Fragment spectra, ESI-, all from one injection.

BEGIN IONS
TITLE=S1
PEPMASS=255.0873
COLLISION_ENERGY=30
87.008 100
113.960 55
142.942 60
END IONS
Best ion formula, uncertain: C12H15O6-. The spectrum may be mixed. Eluted at 1.5 min.

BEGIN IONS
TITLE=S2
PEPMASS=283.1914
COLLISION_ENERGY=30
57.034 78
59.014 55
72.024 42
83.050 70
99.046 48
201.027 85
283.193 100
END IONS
Composition C16H27O4-; not identified further. A better scan would help confirm this. The spectrum may be mixed. Eluted at 1.5 min.

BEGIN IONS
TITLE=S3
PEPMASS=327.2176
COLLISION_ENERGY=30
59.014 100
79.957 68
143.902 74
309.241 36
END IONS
Best ion formula, uncertain: C18H31O5-. A better scan would help confirm this. The spectrum may be mixed. Eluted at 1.5 min.

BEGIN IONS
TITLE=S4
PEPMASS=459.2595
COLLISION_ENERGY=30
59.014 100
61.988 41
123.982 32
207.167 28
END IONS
Best ion formula, uncertain: C23H39O9-. A better scan would help confirm this. Some main peaks are unassigned, so the spectrum may be mixed. The spectrum may be mixed. Eluted at 1.5 min.

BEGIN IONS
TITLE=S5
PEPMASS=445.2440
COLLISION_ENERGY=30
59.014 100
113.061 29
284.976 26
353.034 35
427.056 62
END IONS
Best ion formula, uncertain: C22H37O9-. Another ion of the same compound would help confirm this. The spectrum may be mixed. Eluted at 1.5 min.

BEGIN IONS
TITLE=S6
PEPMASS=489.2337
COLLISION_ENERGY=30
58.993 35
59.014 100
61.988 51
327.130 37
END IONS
Best ion formula, uncertain: C23H37O11-. Another ion of the same compound would help confirm this. The spectrum may be mixed. Eluted at 1.5 min.

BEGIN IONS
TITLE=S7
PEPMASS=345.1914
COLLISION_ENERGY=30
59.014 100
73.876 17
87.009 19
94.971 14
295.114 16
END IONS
Assigned ions: 87.009 C3H3O3-, 59.014 C2H3O2-. Best ion formula, uncertain: C17H29O7-. The spectrum may be mixed. Eluted at 1.5 min.

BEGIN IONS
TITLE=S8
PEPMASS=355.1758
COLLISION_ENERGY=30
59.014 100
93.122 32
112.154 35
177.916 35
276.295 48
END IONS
Best ion formula, uncertain: C18H27O7-. Some main peaks are unassigned, so the spectrum may be mixed. The spectrum may be mixed. Eluted at 1.5 min.

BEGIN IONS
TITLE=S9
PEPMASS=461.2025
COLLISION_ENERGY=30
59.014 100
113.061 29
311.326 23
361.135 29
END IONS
Peaks explained: 113.061 C6H9O2-, 59.014 C2H3O2-. Best ion formula, uncertain: C21H33O11-. The spectrum may be mixed. Eluted at 1.5 min.

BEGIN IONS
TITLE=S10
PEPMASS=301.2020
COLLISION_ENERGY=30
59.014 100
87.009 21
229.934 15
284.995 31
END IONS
Composition C16H29O5-; not identified further. A better scan would help confirm this. The spectrum may be mixed. Eluted at 1.5 min.

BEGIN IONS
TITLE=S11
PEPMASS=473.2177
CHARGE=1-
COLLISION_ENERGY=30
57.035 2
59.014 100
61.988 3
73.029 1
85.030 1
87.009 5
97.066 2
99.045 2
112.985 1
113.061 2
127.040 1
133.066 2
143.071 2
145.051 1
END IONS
Best ion formula, uncertain: C26H33O8-. A better scan would help confirm this. Eluted at 1.5 min.

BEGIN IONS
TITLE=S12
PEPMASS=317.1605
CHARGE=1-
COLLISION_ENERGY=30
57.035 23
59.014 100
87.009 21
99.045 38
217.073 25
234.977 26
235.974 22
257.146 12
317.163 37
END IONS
Main product ions: 217.073 C9H13O6-, 99.045 C5H7O2-, 87.009 C3H3O3-, 59.014 C2H3O2-, 57.035 C3H5O-. Best ion formula, uncertain: C15H25O7-. Eluted at 1.5 min.

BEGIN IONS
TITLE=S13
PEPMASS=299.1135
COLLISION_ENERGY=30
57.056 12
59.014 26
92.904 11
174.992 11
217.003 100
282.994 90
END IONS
Best ion formula, uncertain: C14H19O7-. Another ion of the same compound would help confirm this. The spectrum may be mixed. Eluted at 1.5 min.

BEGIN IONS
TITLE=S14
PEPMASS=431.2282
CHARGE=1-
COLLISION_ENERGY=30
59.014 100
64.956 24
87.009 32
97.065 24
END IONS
Assigned ions: 97.065 C6H9O-, 87.009 C3H3O3-, 59.014 C2H3O2-. Best ion formula, uncertain: C21H35O9-. The spectrum may be mixed. Eluted at 1.5 min.

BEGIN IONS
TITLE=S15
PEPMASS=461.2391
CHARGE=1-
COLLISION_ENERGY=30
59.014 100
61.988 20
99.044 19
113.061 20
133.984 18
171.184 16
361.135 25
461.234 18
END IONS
Composition C22H37O10-; not identified further. A better scan would help confirm this. The spectrum may be mixed. Eluted at 1.5 min.

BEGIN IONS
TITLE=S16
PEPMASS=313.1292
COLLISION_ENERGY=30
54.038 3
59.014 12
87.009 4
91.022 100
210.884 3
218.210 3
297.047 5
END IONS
Best ion formula, uncertain: C15H21O7-. Another ion of the same compound would help confirm this. Some main peaks are unassigned, so the spectrum may be mixed. The spectrum may be mixed. Eluted at 1.5 min.

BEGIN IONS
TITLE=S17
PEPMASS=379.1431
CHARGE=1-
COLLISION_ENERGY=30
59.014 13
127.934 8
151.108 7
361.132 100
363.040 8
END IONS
Mass differences fit H2O to 361.132. Tentative formulas, best first: C19H24ClN2O4-, score 0.10. The spectrum may be mixed. Eluted at 1.5 min.

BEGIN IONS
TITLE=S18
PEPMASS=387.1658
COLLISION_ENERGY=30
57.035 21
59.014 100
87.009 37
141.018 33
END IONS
Main product ions: 87.009 C3H3O3-, 59.014 C2H3O2-, 57.035 C3H5O-. Best ion formula, uncertain: C18H27O9-. The spectrum may be mixed. Eluted at 1.5 min.

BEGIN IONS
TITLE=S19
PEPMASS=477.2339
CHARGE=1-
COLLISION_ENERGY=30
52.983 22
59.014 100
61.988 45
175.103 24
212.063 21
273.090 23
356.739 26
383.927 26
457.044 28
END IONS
Composition C22H37O11-; not identified further. A better scan would help confirm this. Some main peaks are unassigned, so the spectrum may be mixed. The spectrum may be mixed. Eluted at 1.5 min.

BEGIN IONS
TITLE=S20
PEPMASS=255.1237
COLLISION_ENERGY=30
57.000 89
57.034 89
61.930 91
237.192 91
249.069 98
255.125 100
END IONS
Composition C13H19O5-; not identified further. A better scan would help confirm this. The spectrum may be mixed. Eluted at 1.5 min.

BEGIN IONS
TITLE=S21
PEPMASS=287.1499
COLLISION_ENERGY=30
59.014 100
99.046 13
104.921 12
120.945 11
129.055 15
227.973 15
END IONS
Peaks explained: 129.055 C6H9O3-, 59.014 C2H3O2-. Best ion formula, uncertain: C14H23O6-. The spectrum may be mixed. Eluted at 1.5 min.

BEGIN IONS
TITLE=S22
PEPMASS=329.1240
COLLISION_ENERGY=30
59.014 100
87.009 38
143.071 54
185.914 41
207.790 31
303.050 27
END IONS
Best ion formula, uncertain: C15H21O8-. A better scan would help confirm this. The spectrum may be mixed. Eluted at 1.5 min.

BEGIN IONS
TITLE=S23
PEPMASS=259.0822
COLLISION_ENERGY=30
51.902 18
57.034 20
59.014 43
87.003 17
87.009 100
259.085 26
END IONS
Peaks explained: 87.009 C3H3O3-, 59.014 C2H3O2-, 57.034 C3H5O-. Best ion formula, uncertain: C11H15O7-. The spectrum may be mixed. Eluted at 1.5 min.

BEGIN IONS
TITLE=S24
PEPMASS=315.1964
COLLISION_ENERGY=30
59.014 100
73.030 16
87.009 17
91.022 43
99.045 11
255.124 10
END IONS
Best ion formula, uncertain: C20H27O3-. A better scan would help confirm this. The spectrum may be mixed. Eluted at 1.5 min.
Ranked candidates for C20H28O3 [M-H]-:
- 15-deoxy-PGJ2, CCCCCC=CC=C1C(=O)C=CC1CC=CCCCC(=O)O: 19%
- none of these: 81%

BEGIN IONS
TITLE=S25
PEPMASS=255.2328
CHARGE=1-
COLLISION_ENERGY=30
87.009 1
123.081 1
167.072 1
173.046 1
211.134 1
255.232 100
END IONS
Best ion formula, uncertain: C16H31O2-. A better scan would help confirm this. Eluted at 1.5 min.

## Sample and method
Organism or sample type: Caenorhabditis elegans
Acquired on: Thermo Orbitrap ID-X Tribrid
Study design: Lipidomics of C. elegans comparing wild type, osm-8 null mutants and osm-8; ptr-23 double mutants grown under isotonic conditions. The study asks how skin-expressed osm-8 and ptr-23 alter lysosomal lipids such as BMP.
This injection: genotype: osm-8(dr170) mutant; material: whole worms (day 1 adults); method: negative mode lipidomics, C18; medium: NGM plates with OP50, 51 mM NaCl; time: day 1 adult
Project: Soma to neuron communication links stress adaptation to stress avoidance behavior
